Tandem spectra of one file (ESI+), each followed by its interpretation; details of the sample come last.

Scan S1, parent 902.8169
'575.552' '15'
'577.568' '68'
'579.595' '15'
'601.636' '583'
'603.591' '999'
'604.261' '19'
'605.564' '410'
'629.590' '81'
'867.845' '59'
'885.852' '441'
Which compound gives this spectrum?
Best ion formula, uncertain: C57H108NO6+. Elutes at 28.4 min.

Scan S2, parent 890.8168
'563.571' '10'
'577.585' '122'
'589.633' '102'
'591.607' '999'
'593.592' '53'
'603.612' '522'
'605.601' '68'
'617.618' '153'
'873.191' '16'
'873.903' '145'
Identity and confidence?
Ion formula C56H108NO6+; adduct and structure open. This scan alone may not settle the call. Elutes at 28.5 min.

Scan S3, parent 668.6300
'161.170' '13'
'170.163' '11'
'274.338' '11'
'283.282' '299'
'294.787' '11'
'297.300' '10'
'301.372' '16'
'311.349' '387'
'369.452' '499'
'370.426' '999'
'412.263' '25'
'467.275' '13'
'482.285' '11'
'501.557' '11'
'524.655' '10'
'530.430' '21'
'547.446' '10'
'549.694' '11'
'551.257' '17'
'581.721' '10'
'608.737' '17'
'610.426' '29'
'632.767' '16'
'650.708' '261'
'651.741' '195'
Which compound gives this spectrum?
Best ion formula, uncertain: C45H82NO2+. This scan alone may not settle the call. Some main peaks are unassigned, so the spectrum may be mixed. Elutes at 28.5 min.

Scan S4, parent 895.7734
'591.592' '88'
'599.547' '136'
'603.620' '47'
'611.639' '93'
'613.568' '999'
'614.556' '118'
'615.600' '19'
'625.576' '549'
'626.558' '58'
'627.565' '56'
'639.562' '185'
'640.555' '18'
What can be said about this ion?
Ion formula C56H104NaO6+; adduct and structure open. This scan alone may not settle the call. Elutes at 28.5 min.

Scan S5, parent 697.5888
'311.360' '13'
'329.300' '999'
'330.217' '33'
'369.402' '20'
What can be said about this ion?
Best ion formula, uncertain: C47H78NaO2+. This ion alone may not settle the call. Elutes at 28.7 min.

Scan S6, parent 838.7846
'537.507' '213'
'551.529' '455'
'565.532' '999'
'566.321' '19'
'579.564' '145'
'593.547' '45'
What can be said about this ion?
Ion formula C52H104NO6+; adduct and structure open. This scan alone may not settle the call. Elutes at 28.4 min.

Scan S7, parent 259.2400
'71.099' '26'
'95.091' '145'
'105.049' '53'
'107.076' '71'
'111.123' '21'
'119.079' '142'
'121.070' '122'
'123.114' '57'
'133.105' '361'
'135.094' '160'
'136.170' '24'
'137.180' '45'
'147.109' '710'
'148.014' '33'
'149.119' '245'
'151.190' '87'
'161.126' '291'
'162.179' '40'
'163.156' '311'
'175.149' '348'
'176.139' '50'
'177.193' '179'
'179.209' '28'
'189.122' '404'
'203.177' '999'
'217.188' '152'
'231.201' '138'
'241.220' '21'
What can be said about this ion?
Losses from the precursor: C4H8 to 203.177. No confident formula. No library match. Elutes at 28.6 min.

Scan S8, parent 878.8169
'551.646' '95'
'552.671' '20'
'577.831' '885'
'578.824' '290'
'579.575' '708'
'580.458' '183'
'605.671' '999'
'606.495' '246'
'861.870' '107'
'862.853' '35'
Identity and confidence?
Best ion formula, uncertain: C55H108NO6+. Some main peaks are unassigned, so the spectrum may be mixed. Elutes at 28.7 min.

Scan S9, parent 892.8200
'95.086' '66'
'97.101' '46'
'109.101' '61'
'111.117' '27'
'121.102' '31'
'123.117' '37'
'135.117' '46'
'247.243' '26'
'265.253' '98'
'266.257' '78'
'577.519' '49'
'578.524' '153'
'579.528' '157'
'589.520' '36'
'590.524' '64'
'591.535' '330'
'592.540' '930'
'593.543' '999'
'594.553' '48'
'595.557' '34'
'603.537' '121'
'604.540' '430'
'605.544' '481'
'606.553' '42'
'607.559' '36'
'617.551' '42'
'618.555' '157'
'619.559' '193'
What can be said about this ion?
Ion formula C56H108NO6+; adduct and structure open. The selected precursor is its M+2 isotope peak. Elutes at 28.4 min.

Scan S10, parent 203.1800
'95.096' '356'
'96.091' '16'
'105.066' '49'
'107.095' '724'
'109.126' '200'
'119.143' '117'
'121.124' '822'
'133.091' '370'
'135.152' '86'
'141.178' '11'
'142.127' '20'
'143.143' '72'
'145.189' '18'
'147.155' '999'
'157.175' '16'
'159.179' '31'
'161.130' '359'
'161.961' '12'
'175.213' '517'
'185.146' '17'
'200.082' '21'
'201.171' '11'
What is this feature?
Best ion formula, uncertain: C15H23+. This scan alone may not settle the call. Some main peaks are unassigned, so the spectrum may be mixed. Elutes at 28.7 min.

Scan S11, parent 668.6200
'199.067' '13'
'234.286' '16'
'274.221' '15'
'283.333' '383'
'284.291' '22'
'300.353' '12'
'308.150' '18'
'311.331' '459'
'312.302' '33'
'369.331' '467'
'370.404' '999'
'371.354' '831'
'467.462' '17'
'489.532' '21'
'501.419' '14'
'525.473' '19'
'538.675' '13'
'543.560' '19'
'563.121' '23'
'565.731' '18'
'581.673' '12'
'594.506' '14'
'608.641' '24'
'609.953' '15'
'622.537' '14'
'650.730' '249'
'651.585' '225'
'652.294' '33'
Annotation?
Best ion formula, uncertain: C41H82NO5+. Class: Glycerolipids. Elutes at 28.7 min.
Fragment ions: 311.331 C21H43O+; 370.404 C24H52NO+; 371.354 C23H47O3+

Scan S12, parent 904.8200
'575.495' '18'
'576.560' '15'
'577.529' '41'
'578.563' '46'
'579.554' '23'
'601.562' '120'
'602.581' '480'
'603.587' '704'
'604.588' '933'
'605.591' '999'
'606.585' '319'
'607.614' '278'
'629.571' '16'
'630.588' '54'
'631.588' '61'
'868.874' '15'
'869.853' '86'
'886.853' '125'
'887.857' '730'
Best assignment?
Best ion formula, uncertain: C57H108NO6+. The selected precursor is its M+2 isotope peak. Elutes at 28.3 min.

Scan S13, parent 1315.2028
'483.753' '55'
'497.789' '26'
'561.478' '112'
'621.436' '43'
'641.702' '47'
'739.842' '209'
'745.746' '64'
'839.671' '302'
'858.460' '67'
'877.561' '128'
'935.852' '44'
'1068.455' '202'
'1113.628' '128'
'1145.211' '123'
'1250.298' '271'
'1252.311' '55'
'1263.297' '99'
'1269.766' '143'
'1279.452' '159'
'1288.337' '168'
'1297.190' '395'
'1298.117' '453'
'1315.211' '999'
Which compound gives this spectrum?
Best ion formula, uncertain: C90H156NO4+. This ion alone may not settle the call. Elutes at 28.6 min.

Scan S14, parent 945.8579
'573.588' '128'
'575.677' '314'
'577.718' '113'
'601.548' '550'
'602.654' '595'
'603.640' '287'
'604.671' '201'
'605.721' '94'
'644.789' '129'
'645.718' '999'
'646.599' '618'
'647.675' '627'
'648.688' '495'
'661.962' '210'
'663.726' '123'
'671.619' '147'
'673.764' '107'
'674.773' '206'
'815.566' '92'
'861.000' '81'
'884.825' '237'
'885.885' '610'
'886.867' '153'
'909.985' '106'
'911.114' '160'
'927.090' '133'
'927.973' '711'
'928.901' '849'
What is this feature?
Best ion formula, uncertain: C59H113N2O6+. This ion alone may not settle the call. Elutes at 28.8 min.

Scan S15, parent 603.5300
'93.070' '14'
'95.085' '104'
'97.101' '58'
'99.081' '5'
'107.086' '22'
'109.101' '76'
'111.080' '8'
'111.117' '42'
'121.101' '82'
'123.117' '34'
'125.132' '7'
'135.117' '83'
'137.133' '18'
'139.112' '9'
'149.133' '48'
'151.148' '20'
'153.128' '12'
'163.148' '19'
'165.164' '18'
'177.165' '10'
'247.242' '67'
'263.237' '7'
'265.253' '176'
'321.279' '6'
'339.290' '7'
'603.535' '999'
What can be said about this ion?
Fragments with one fitting formula: 165.164 C12H21+, 163.148 C12H19+, 153.128 C10H17O+, 151.148 C11H19+, 149.133 C11H17+, 137.133 C10H17+, 135.117 C10H15+, 123.117 C9H15+, 121.101 C9H13+, 111.117 C8H15+, 109.101 C8H13+, 107.086 C8H11+, 97.101 C7H13+, 95.085 C7H11+, 93.070 C7H9+. No confident formula. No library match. Elutes at 28.8 min.

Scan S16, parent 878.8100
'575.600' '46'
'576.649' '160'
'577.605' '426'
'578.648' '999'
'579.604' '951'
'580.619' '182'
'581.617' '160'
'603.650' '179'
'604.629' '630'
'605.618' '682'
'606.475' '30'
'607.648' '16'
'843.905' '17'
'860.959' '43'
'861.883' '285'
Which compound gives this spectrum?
Best ion formula, uncertain: C55H106NO6+. The selected precursor is its M+2 isotope peak. Elutes at 28.3 min.

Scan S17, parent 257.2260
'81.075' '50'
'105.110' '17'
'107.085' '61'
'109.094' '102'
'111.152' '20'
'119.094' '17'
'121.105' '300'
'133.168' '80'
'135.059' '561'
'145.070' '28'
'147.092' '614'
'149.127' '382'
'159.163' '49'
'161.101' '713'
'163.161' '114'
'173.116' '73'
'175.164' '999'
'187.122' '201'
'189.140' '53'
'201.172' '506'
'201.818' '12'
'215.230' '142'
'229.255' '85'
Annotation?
Ion formula C19H29+; adduct and structure open. This scan alone may not settle the call. Some main peaks are unassigned, so the spectrum may be mixed. Elutes at 28.6 min.

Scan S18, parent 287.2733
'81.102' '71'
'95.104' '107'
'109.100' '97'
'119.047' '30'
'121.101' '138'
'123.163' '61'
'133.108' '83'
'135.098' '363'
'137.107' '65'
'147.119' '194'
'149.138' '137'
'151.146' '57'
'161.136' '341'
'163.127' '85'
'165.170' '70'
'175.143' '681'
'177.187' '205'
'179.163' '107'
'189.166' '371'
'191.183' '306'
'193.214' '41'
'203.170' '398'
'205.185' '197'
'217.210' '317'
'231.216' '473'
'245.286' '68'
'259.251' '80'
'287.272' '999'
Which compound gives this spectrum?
Fragments with one fitting formula: 121.101 C9H13+. No confident formula. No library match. Elutes at 28.6 min.

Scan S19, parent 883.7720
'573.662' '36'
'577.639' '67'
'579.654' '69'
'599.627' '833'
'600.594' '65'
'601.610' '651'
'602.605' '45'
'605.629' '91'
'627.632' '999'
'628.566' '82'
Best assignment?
Ion formula C55H104NaO6+; adduct and structure open. This scan alone may not settle the call. Elutes at 28.7 min.

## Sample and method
Instrument: LTQ Velos ETD
Run type: pooled QC
Method: LC-MS/MS lipidomics, positive mode
Dataset: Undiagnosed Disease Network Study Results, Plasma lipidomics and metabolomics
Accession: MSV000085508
